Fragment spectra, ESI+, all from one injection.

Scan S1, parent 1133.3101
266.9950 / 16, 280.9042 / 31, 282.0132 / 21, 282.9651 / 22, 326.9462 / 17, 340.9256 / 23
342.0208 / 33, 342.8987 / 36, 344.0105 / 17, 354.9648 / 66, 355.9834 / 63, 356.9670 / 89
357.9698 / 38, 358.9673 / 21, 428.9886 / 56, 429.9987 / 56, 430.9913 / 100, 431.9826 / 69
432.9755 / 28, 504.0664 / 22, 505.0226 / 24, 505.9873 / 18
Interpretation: Likely siloxane background ion. This scan alone may not settle the call. Confidence 0.93. It comes off at 1524 s.

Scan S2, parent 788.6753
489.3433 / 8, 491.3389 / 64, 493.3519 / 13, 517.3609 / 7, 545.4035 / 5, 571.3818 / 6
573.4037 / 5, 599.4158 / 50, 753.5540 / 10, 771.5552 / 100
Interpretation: Ion formula C49H90NO6+; adduct and structure open. This scan alone may not settle the call. Some main peaks are unassigned, so the spectrum may be mixed. It comes off at 1526 s.

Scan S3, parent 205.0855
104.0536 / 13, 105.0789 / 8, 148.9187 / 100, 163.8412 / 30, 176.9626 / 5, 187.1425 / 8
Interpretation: Tentative composition C12H13O3+. This scan alone may not settle the call. Some main peaks are unassigned, so the spectrum may be mixed. It comes off at 1517 s.

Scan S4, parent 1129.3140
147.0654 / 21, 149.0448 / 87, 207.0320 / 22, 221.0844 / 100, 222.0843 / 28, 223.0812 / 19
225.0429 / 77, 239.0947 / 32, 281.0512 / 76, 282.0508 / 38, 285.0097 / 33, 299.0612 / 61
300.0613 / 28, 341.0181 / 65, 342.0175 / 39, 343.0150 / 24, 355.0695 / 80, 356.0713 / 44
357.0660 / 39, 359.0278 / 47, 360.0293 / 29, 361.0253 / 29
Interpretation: Small ions: 147.0654 C6H11O4+. It comes off at 1521 s.

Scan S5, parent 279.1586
149.0233 / 100 <C8H5O3+ loss of C8H18O>
Interpretation: C16H23O4+; most likely C16H22O4 as [M+H]+. No structure assigned. Likely class: Benzene and substituted derivatives. This scan alone may not settle the call. Confidence 0.72. It comes off at 1524 s.
Possible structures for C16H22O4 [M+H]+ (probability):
- Dibutyl phthalate, CCCCOC(=O)c1ccccc1C(=O)OCCCC (25%)
- Diisobutyl phthalate, CC(C)COC(=O)c1ccccc1C(=O)OCC(C)C (7%)
- Octyl hydrogen phthalate, CCCCCCCCOC(=O)c1ccccc1C(=O)O (6%)
- other (62%)

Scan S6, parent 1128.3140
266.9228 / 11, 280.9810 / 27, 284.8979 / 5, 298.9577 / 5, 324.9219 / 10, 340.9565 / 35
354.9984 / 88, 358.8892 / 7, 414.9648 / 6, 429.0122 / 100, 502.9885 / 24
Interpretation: Likely siloxane background ion. This scan alone may not settle the call. Confidence 0.93. It comes off at 1520 s.

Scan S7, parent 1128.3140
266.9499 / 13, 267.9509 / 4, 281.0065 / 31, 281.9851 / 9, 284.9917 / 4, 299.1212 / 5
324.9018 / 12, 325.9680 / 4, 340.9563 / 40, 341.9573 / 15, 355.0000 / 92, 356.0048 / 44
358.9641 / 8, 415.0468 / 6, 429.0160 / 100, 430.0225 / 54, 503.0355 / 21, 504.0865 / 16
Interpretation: Likely siloxane background ion. This scan alone may not settle the call. Confidence 0.93. It comes off at 1520 s.

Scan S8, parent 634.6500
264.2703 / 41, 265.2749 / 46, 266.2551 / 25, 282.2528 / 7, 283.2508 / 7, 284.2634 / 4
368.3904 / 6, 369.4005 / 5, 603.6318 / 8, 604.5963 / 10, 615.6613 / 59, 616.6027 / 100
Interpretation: Tentative composition C42H84NO2+. This scan alone may not settle the call. Some main peaks are unassigned, so the spectrum may be mixed. It comes off at 1512 s.

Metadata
Sample origin: Homo sapiens
Acquired on: LTQ Velos ETD
Study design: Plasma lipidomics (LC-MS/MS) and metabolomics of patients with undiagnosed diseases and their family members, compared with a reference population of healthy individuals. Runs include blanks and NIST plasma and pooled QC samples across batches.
Method: LC-MS/MS lipidomics, positive mode
Material: blood plasma
Clinical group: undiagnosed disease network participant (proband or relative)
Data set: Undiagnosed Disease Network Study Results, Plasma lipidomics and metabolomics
